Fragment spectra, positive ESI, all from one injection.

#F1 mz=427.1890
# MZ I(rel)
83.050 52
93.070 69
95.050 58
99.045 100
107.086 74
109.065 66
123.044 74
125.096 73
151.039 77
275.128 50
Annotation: Formula candidates: C21H32O7P+, score 0.34; C28H27O4+, score 0.15. By mass alone: 123.044 C7H7O2+, 109.065 C7H9O+, 107.086 C8H11+, 99.045 C5H7O2+, 95.050 C6H7O+, 93.070 C7H9+, 83.050 C5H7O+. RT 3.6 min.

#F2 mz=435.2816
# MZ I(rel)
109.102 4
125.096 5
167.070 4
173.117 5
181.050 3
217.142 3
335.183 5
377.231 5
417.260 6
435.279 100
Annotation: By mass alone: 173.117 C9H17O3+, 109.102 C8H13+. RT 3.6 min.

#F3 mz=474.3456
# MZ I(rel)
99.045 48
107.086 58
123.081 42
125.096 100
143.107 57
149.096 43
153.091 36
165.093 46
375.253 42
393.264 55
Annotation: By mass alone: 149.096 C10H13O+, 143.107 C8H15O2+, 107.086 C8H11+, 99.045 C5H7O2+. RT 3.6 min.

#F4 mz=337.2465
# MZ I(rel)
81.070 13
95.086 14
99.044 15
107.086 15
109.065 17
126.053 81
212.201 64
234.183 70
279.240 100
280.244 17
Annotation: By mass alone: 109.065 C7H9O+, 107.086 C8H11+, 99.044 C5H7O2+, 95.086 C7H11+, 81.070 C6H9+. RT 3.7 min.

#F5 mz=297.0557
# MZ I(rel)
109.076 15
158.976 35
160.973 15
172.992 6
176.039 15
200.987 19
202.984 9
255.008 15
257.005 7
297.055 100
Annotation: [M+H]+ of C14H14Cl2N2O, probably imazalil, C=CCOC(Cn1ccnc1)c1ccc(Cl)cc1Cl. RT 3.7 min.
Peaks:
- 109.076 C6H9N2+ (C8H6Cl2O lost)
- 158.976 C7H5Cl2+ (C7H10N2O lost)
- 172.992 C8H7Cl2+ (C6H8N2O lost)
- 176.039 C11H9Cl+•
- 200.987 C9H7Cl2O+ (C5H8N2 lost)
- 255.008 C11H9Cl2N2O+ (C3H6 lost)
- 297.055 C14H15Cl2N2O+ (precursor)
Possible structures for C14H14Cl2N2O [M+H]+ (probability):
- imazalil, C=CCOC(Cn1ccnc1)c1ccc(Cl)cc1Cl: 86%
- none of these: 14%

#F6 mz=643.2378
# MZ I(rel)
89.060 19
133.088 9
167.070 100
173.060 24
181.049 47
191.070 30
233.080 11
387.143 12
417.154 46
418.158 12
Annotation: C33H39O13+; most likely C33H38O13 as [M+H]+. No structure assigned. Class: Furanoid lignans. RT 3.7 min.
Peaks:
- 89.060 C4H9O2+
- 167.070 C9H11O3+
- 173.060 C11H9O2+
- 181.049 C9H9O4+
- 191.070 C11H11O3+
- 233.080 C13H13O4+
- 387.143 C21H23O7+
- 417.154 C22H25O8+

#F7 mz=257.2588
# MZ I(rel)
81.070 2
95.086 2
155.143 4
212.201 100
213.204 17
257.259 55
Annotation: [M+H]+ of C15H32N2O, probably N-[3-(dimethylamino)propyl]decanamide, CCCCCCCCCC(=O)NCCCN(C)C. Class: Fatty Acyls. RT 3.8 min.
Peaks:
- 212.201 C13H26NO+ (C2H7N lost)
- 257.259 C15H33N2O+ (precursor)
Possible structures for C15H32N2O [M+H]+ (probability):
- N-[3-(dimethylamino)propyl]decanamide, CCCCCCCCCC(=O)NCCCN(C)C: 79%
- none of these: 21%

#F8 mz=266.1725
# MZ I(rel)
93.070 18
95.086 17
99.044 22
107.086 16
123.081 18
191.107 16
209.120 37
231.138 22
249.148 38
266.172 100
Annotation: Composition C13H25NNaO3+; not identified further. This ion alone may not settle the call. RT 3.8 min.
Peaks:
- 93.070 C7H9+ (C6H16NNaO3 lost)
- 95.086 C7H11+ (C6H14NNaO3 lost)
- 99.044 C5H7O2+ (C8H18NNaO lost)
- 107.086 C8H11+ (C5H14NNaO3 lost)
- 266.172 C13H25NNaO3+ (precursor)

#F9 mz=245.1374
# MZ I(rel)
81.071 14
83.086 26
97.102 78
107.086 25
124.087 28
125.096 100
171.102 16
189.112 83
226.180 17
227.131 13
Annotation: Formula candidates: C12H21O5+, score 0.17. By mass alone: 171.102 C9H15O3+, 124.087 C6H10N3+, 107.086 C8H11+, 97.102 C7H13+, 83.086 C6H11+. RT 3.8 min.

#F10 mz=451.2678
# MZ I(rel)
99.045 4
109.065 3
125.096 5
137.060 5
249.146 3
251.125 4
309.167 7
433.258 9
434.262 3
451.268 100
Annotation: Formula candidates: C23H40NaO7+, score 0.34. Precursor loses H2O to 433.258. By mass alone: 109.065 C7H9O+, 99.045 C5H7O2+. RT 3.9 min.

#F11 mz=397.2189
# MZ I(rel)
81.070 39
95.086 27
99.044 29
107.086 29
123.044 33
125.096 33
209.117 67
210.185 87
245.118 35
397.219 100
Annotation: By mass alone: 123.044 C7H7O2+, 107.086 C8H11+, 99.044 C5H7O2+, 95.086 C7H11+, 81.070 C6H9+. RT 3.9 min.

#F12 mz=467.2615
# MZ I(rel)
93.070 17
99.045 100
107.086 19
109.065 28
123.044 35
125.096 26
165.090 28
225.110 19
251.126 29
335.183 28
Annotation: Formula candidates: C23H40NaO8+, score 0.18. By mass alone: 109.065 C7H9O+, 107.086 C8H11+, 99.045 C5H7O2+, 93.070 C7H9+. RT 4.0 min.

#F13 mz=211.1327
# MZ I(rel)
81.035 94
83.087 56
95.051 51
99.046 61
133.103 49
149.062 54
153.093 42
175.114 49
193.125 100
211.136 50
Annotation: Not annotated. RT 4.1 min.

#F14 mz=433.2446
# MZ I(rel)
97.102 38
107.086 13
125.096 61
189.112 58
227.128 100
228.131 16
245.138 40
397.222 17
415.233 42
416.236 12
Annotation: Likely magnesium adduct ion: MgC18H39N3O5S+. RT 4.1 min.

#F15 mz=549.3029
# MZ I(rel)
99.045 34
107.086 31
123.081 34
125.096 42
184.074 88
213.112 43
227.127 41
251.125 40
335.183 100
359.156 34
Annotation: By mass alone: 107.086 C8H11+, 99.045 C5H7O2+. RT 4.1 min.

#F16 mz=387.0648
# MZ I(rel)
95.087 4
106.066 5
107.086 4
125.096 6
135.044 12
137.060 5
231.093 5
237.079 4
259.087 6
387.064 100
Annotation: Formula candidates: C18H15N2O6S+, score 0.26. By mass alone: 107.086 C8H11+, 106.066 C7H8N+. RT 4.2 min.

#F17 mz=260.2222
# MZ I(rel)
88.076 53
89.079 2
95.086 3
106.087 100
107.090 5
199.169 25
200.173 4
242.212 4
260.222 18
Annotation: [M+H]+ of C14H29NO3, probably N,N-bis(2-hydroxyethyl)decanamide, CCCCCCCCCC(=O)N(CCO)CCO. Class: Fatty Acyls. RT 4.2 min.
Peaks:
- 88.076 C4H10NO+ (C10H20O2 lost)
- 106.087 C4H12NO2+ (*N(CCO)CCO)
- 199.169 C12H23O2+ (C2H7NO lost)
- 260.222 C14H30NO3+ (precursor)
Possible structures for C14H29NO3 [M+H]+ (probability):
- N,N-bis(2-hydroxyethyl)decanamide, CCCCCCCCCC(=O)N(CCO)CCO: 77%
- none of these: 23%

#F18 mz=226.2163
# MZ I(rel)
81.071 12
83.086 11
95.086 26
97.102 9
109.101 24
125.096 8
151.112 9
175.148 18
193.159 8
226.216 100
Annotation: Best ion formula, uncertain: C14H28NO+. This scan alone may not settle the call. RT 4.2 min.
Peaks:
- 81.071 C6H9+ (C8H19NO lost)
- 83.086 C6H11+ (C8H17NO lost)
- 95.086 C7H11+ (C7H17NO lost)
- 97.102 C7H13+ (C7H15NO lost)
- 109.101 C8H13+ (C6H15NO lost)
- 226.216 C14H28NO+ (precursor)

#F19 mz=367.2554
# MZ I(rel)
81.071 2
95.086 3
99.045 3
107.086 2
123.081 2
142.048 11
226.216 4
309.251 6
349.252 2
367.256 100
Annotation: C18H36N2NaO4+; most likely C18H36N2O4 as [M+Na]+. No structure assigned. RT 4.2 min.
Peaks:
- 81.071 C6H9+
- 95.086 C7H11+
- 99.045 C5H7O2+
- 107.086 C8H11+
- 142.048 C4H9NNaO3+
- 226.216 C14H28NO+ (C4H8NNaO3 lost)
- 309.251 C16H34N2NaO2+ (C2H2O2 lost)
- 367.256 C18H36N2NaO4+ (precursor)
Possible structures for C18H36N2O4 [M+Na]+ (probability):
- CCCCCCCCCCCC(=O)NCCN(CCO)CC(=O)O: 45%
- none of these: 55%

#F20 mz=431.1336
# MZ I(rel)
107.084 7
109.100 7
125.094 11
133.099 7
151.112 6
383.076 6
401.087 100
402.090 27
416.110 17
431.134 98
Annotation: C22H23O9+; most likely C22H22O9 as [M+H]+. No structure assigned. This scan alone may not settle the call. RT 4.2 min.
Peaks:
- 151.112 C10H15O+
- 383.076 C20H15O8+ (C2H8O lost)
- 401.087 C20H17O9+ (C2H6 lost)
- 416.110 C21H20O9+•
- 431.134 C22H23O9+ (precursor)
Possible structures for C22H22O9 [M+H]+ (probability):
- COc1ccc2c(c1OC)COc1c-2oc2c(OC)c(OC)c(OC)c(OC)c2c1=O: 23%
- COc1cc2c(cc1OC)-c1oc3c(OC)c(OC)c(OC)c(OC)c3c(=O)c1OC2: 7%
- none of these: 70%

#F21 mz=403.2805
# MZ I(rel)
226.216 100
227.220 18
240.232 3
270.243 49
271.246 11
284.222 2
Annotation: Best ion formula, uncertain: C20H39N2O6+. Class: Carboxylic acids and derivatives. RT 4.2 min.
Peaks:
- 226.216 C14H28NO+ (C6H11NO5 lost)
- 270.243 C16H32NO2+ (C4H7NO4 lost)
Possible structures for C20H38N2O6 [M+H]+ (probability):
- CCCCCCCCCCCC(=O)N(CCO)CCN(CC(=O)O)CC(=O)O: 28%
- CCCCCCCCCCCC(=O)NCCN(CCOCC(=O)O)CC(=O)O: 10%
- none of these: 62%

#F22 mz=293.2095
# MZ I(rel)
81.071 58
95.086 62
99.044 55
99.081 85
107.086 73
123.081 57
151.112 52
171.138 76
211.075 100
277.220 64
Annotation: Composition C18H29O3+; not identified further. RT 4.3 min.
Peaks:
- 81.071 C6H9+
- 95.086 C7H11+ (C11H18O3 lost)
- 99.044 C5H7O2+ (C13H22O lost)
- 99.081 C6H11O+ (C12H18O2 lost)
- 107.086 C8H11+ (C10H18O3 lost)
- 151.112 C10H15O+ (C8H14O2 lost)
- 171.138 C10H19O2+ (C8H10O lost)

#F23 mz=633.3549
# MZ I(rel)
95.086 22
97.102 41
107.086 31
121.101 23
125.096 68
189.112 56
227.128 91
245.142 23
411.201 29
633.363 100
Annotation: Formula candidates: C35H54O8P+, score 0.22. By mass alone: 121.101 C9H13+, 107.086 C8H11+, 97.102 C7H13+, 95.086 C7H11+. RT 4.3 min.

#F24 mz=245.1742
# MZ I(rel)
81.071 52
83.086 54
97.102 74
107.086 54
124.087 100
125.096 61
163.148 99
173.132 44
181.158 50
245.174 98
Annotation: Tentatively Brassylic acid, O=C(O)CCCCCCCCCCCC(=O)O or a related isomer (C13H24O4, [M+H]+). Class: Fatty Acyls. RT 4.3 min.
Peaks:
- 81.071 C6H9+ (C7H16O4 lost)
- 83.086 C6H11+ (C7H14O4 lost)
- 97.102 C7H13+ (C6H12O4 lost)
- 107.086 C8H11+ (C5H14O4 lost)
- 163.148 C12H19+ (CH6O4 lost)
- 173.132 C13H17+ (H8O4 lost)
- 181.158 C12H21O+ (CH2O2 + H2O lost)
- 245.174 C13H25O4+ (precursor)
Possible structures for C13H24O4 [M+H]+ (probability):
- Brassylic acid, O=C(O)CCCCCCCCCCCC(=O)O: 51%
- none of these: 49%

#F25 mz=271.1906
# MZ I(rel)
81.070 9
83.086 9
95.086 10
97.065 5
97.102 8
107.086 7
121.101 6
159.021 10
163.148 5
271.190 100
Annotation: Composition C15H27O4+; not identified further. RT 4.3 min.
Peaks:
- 81.070 C6H9+ (C9H18O4 lost)
- 83.086 C6H11+ (C9H16O4 lost)
- 95.086 C7H11+ (C8H16O4 lost)
- 97.065 C6H9O+ (C9H18O3 lost)
- 97.102 C7H13+ (C8H14O4 lost)
- 107.086 C8H11+ (C7H16O4 lost)
- 121.101 C9H13+ (C6H14O4 lost)
- 163.148 C12H19+ (C3H8O4 lost)
- 271.190 C15H27O4+ (precursor)
Possible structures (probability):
- Ethylene brassylate, O=C1CCCCCCCCCCCC(=O)OCCO1 as [M+H]+: 30%
- 13-(2-hydroxyethoxy)-13-oxotridecanoic acid, O=C(O)CCCCCCCCCCCC(=O)OCCO as [M+H-H2O]+ (in silico): 6%
- none of these: 64%

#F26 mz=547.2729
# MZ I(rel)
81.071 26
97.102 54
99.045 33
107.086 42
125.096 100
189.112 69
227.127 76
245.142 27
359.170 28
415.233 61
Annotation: By mass alone: 107.086 C8H11+, 99.045 C5H7O2+, 97.102 C7H13+, 81.071 C6H9+. RT 4.4 min.

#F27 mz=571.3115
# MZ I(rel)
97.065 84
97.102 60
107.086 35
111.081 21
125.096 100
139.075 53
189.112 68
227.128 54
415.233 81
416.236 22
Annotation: C29H47O11+; most likely C29H46O11 as [M+H]+. No structure assigned. RT 4.4 min.
Peaks:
- 97.065 C6H9O+
- 97.102 C7H13+
- 107.086 C8H11+
- 111.081 C7H11O+
- 139.075 C8H11O2+
- 189.112 C9H17O4+
- 227.128 C12H19O4+
- 415.233 C21H35O8+ (C8H12O3 lost)

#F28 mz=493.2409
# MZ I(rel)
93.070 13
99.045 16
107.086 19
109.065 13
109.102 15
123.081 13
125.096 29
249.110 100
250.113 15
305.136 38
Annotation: C24H38NaO9+; most likely C24H38O9 as [M+Na]+. No structure assigned. RT 4.4 min.
Peaks:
- 93.070 C7H9+
- 99.045 C5H7O2+
- 107.086 C8H11+
- 109.065 C7H9O+
- 109.102 C8H13+
- 249.110 C12H18NaO4+
- 305.136 C15H22NaO5+ (C9H16O4 lost)

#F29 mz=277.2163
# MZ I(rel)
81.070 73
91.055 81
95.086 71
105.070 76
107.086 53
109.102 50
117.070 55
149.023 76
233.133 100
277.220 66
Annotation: By mass alone: 117.070 C9H9+, 109.102 C8H13+, 107.086 C8H11+, 105.070 C8H9+, 95.086 C7H11+, 91.055 C7H7+, 81.070 C6H9+. Often a marker: 91.055 (benzyl or tropylium); isomers are possible. RT 4.4 min.

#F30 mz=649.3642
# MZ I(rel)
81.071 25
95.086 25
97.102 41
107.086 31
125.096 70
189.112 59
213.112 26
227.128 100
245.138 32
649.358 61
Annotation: By mass alone: 107.086 C8H11+, 97.102 C7H13+, 95.086 C7H11+, 81.071 C6H9+. RT 4.5 min.

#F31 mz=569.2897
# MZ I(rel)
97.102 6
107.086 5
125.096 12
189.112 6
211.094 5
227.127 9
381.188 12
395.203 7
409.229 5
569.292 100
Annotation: By mass alone: 107.086 C8H11+, 97.102 C7H13+. RT 4.5 min.

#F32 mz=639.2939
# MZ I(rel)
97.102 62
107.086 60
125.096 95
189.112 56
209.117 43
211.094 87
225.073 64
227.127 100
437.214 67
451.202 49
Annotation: By mass alone: 107.086 C8H11+, 97.102 C7H13+. RT 4.5 min.

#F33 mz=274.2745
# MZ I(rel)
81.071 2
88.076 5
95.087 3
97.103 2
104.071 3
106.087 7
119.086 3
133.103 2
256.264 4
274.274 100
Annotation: Composition C16H36NO2+; not identified further. RT 4.5 min.

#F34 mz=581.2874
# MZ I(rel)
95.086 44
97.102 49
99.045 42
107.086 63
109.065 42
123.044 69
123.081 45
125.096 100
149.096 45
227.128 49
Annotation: By mass alone: 149.096 C10H13O+, 109.065 C7H9O+, 107.086 C8H11+, 99.045 C5H7O2+, 97.102 C7H13+, 95.086 C7H11+. RT 4.5 min.

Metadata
Source given for the study: Homo sapiens
MS platform: Q Exactive
Preparation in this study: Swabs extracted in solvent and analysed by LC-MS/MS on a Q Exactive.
Sample metadata: area: gas; material: car surface swab
Data set: MS Group 3 through 3
Keywords: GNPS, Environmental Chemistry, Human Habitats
